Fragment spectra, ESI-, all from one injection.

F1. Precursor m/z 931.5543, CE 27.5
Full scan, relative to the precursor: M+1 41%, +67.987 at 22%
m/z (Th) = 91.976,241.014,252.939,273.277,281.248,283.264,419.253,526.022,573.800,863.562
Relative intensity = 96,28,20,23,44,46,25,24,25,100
Ion formula probably C48H84O15P-. A better scan would help confirm this. Elutes at 11.5 min.
Peak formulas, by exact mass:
283.264 C18H35O2-
281.248 C18H33O2-

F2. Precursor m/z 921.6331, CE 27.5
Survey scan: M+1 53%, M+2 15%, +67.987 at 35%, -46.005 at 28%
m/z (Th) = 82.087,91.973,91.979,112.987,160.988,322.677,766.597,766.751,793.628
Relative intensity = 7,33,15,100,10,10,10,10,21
Ion formula probably C49H91N2NaO10P-. This ion alone may not settle the call. Elutes at 11.5 min.

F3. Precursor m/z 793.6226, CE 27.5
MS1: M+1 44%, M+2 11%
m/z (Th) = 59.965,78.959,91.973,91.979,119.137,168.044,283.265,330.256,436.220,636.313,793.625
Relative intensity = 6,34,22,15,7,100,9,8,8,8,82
Tentatively the lipid SM 41:4;O2 (C46H87N2O6P, [M-H]-). Elutes at 11.5 min.
Peak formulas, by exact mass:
793.625 C46H86N2O6P- precursor
283.265 C18H35O2-
168.044 C4H11NO4P-
78.959 O3P-

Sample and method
Species: Mus musculus
MS platform: Thermo Q Exactive Orbitrap
Medium: linoleic acid-enriched diet
Material: blood plasma
Treatment: dimethyl fumarate
Run details: chromatography: Reversed phase; Thermo Acclaim C30 (150 x 2.1mm,3um)
Dataset: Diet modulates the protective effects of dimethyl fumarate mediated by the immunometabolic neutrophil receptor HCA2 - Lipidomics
